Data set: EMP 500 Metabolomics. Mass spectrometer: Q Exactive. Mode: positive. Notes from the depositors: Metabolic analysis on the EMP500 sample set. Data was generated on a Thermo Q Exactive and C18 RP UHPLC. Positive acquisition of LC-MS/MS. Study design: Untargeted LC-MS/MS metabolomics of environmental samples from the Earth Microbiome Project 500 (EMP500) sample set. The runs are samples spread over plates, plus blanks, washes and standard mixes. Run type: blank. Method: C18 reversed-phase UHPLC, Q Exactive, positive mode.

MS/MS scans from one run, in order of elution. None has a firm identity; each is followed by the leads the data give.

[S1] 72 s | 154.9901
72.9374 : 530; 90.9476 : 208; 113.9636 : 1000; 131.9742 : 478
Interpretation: Reads as inorganic or metal-containing ion.

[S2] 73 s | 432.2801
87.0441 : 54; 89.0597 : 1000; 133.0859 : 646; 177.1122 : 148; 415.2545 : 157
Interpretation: [M+NH4]+ of C18H38O10, probably Nonaethylene glycol, OCCOCCOCCOCCOCCOCCOCCOCCOCCO.
Assigned peaks: 87.0441 C4H7O2+ | 89.0597 C4H9O2+ from *CCOCCO | 177.1122 C8H17O4+ from *CCOCCOCCOCCO | 415.2545 C18H39O10+ loss of NH3
Candidates for C18H38O10 [M+NH4]+, with the chance of each: Nonaethylene glycol, OCCOCCOCCOCCOCCOCCOCCOCCOCCO: 88% | none of these: 12%

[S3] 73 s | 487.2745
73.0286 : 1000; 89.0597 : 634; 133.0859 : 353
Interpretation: Tentative composition C21H43O12+.
Assigned peaks: 73.0286 C3H5O2+ | 89.0597 C4H9O2+
Candidates for C21H42O12 [M+H]+, with the chance of each: O=COCCOCCOCCOCCOCCOCCOCCOCCOCCOCCO (in silico): 14% | none of these: 86%

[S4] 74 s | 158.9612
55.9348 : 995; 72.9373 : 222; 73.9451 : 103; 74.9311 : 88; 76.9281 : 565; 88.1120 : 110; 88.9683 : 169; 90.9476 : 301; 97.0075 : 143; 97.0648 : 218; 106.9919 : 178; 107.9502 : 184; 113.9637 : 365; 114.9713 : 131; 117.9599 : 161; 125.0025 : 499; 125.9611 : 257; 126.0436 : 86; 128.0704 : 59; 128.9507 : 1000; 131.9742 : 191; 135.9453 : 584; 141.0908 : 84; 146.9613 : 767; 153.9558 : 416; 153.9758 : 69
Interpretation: Reads as inorganic or metal-containing ion.

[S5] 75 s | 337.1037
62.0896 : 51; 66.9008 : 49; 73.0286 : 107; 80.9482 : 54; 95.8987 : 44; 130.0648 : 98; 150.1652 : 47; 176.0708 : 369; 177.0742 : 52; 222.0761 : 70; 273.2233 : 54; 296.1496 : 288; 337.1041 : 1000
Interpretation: By mass alone: 130.0648 C9H8N+, 73.0286 C3H5O2+.

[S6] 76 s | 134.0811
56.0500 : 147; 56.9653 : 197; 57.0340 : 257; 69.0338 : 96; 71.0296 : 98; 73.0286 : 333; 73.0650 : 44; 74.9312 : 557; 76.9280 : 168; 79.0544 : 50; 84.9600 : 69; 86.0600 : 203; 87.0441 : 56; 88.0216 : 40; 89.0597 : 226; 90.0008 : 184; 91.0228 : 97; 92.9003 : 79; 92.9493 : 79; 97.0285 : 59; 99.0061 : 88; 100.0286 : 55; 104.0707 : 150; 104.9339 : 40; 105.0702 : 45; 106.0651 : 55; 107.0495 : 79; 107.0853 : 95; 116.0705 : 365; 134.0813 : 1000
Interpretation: Precursor loses H2O to 116.0705, CH2O to 104.0707, CH3NO to 89.0597. By mass alone: 116.0705 C5H10NO2+, 104.0707 C4H10NO2+, 89.0597 C4H9O2+, 87.0441 C4H7O2+, 86.0600 C4H8NO+, 73.0286 C3H5O2+, 57.0340 C3H5O+, 56.0500 C3H6N+.

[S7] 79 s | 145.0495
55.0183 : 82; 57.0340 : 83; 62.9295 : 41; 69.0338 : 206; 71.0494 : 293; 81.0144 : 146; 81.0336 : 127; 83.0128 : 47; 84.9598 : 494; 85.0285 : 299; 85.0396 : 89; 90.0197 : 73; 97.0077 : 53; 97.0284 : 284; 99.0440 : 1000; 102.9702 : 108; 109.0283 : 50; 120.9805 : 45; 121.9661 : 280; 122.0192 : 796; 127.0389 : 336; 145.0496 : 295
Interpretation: Tentative composition C6H9O4+.
Assigned peaks: 55.0183 C3H3O+ loss of C3H6O3 | 57.0340 C3H5O+ loss of C3H4O3 | 69.0338 C4H5O+ loss of C2H4O3 | 71.0494 C4H7O+ loss of C2H2O3 | 81.0336 C5H5O+ loss of CH2O2 + H2O | 83.0128 C4H3O2+ loss of C2H6O2 | 85.0285 C4H5O2+ loss of C2H4O2 | 97.0284 C5H5O2+ loss of CH4O2 | 99.0440 C5H7O2+ loss of CH2O2 | 109.0283 C6H5O2+ loss of 2 H2O | 127.0389 C6H7O3+ loss of H2O | 145.0496 precursor

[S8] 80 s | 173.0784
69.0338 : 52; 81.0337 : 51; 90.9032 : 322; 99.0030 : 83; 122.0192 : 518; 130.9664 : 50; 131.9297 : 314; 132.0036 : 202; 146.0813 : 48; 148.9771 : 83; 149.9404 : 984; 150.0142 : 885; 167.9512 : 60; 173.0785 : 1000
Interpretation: Tentative composition C6H14NaO4+. A better scan would help confirm this. Much of the strong signal is not assigned to this ion.

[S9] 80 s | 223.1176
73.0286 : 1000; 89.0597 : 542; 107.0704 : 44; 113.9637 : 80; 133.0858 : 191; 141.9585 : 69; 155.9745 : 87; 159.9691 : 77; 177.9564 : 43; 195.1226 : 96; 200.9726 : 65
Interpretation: Tentatively 2-[2-[2-(2-hydroxyethoxy)ethoxy]ethoxy]ethyl formate, O=COCCOCCOCCOCCO or a related isomer (C9H18O6, [M+H]+).
Assigned peaks: 73.0286 C3H5O2+ | 89.0597 C4H9O2+ | 107.0704 C4H11O3+ | 195.1226 C8H19O5+ loss of CO
Candidates for C9H18O6 [M+H]+, with the chance of each: 2-[2-[2-(2-hydroxyethoxy)ethoxy]ethoxy]ethyl formate, O=COCCOCCOCCOCCO: 44% | none of these: 56%

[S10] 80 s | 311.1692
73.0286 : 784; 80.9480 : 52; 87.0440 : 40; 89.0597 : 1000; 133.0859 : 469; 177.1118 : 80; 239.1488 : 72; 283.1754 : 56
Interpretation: [M+H]+ of C13H26O8, probably O=COCCOCCOCCOCCOCCOCCO.
Assigned peaks: 73.0286 C3H5O2+ | 87.0440 C4H7O2+ | 89.0597 C4H9O2+ from *CCOCCO | 177.1118 C8H17O4+ from *CCOCCOCCOCCO | 239.1488 C10H23O6+ loss of C3H4O2 | 283.1754 C12H27O7+ loss of CO
Candidates for C13H26O8 [M+H]+, with the chance of each: O=COCCOCCOCCOCCOCCOCCO: 71% | O=C(O)CCOCCOCCOCCOCCOCCO: 3% | none of these: 26%

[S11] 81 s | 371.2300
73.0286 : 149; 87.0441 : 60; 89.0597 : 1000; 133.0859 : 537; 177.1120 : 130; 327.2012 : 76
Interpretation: [M+H]+ of C16H34O9; best candidate, uncertain: Octaethylene glycol, OCCOCCOCCOCCOCCOCCOCCOCCO.
Assigned peaks: 73.0286 C3H5O2+ | 87.0441 C4H7O2+ | 89.0597 C4H9O2+ | 177.1120 C8H17O4+ | 327.2012 C14H31O8+ loss of C2H4O
Candidates for C16H34O9 [M+H]+, with the chance of each: Octaethylene glycol, OCCOCCOCCOCCOCCOCCOCCOCCO: 66% | none of these: 34%

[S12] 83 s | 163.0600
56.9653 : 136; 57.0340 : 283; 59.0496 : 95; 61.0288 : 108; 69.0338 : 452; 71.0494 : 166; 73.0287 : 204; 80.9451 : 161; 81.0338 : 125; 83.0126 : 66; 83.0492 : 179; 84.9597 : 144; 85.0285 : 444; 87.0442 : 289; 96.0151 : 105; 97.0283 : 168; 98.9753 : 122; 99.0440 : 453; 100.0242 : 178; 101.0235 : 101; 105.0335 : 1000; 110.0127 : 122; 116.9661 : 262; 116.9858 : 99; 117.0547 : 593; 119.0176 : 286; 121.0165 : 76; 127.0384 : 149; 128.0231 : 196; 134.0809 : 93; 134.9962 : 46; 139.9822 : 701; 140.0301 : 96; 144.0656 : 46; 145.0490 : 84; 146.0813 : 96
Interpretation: Ion formula C6H11O5+; adduct and structure open.
Assigned peaks: 57.0340 C3H5O+ | 59.0496 C3H7O+ | 61.0288 C2H5O2+ | 69.0338 C4H5O+ loss of C2H6O4 | 71.0494 C4H7O+ loss of C2H4O4 | 73.0287 C3H5O2+ loss of C3H6O3 | 81.0338 C5H5O+ loss of CH6O4 | 83.0126 C4H3O2+ loss of C2H8O3 | 83.0492 C5H7O+ loss of CH4O4 | 85.0285 C4H5O2+ loss of C2H6O3 | 87.0442 C4H7O2+ loss of C2H4O3 | 97.0283 C5H5O2+ loss of CH6O3 | 99.0440 C5H7O2+ loss of CH2O2 + H2O | 101.0235 C4H5O3+ loss of C2H6O2 | 117.0547 C5H9O3+ loss of CH2O2 | 127.0384 C6H7O3+ loss of 2 H2O | 145.0490 C6H9O4+ loss of H2O

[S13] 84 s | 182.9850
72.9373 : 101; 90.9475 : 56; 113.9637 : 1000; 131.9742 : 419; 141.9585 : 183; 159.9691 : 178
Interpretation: Reads as inorganic or metal-containing ion.

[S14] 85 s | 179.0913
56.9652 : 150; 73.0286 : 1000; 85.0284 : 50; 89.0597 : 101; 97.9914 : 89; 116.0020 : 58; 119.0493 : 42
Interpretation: Tentative composition C7H15O5+.
Assigned peaks: 73.0286 C3H5O2+ | 85.0284 C4H5O2+ loss of C3H10O3 | 89.0597 C4H9O2+ loss of C3H6O3
Candidates for C7H14O5 [M+H]+, with the chance of each: 2-[2-(2-hydroxyethoxy)ethoxy]ethyl formate, O=COCCOCCOCCO: 23% | none of these: 77%

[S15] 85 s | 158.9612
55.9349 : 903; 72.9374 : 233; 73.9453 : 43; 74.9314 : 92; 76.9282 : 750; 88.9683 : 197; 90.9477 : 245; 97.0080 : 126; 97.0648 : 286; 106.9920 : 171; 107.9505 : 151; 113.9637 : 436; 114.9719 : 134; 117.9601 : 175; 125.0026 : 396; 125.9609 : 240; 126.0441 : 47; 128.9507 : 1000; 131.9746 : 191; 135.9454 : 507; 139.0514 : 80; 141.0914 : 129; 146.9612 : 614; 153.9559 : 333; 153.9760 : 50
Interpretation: Reads as inorganic or metal-containing ion.

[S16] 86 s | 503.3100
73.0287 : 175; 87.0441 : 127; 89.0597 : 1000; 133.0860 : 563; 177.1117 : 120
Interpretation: By mass alone: 89.0597 C4H9O2+, 87.0441 C4H7O2+, 73.0287 C3H5O2+. Ranked ion formulas (unconfirmed): C28H43N2O6+ (score 0.25, explains 84%).
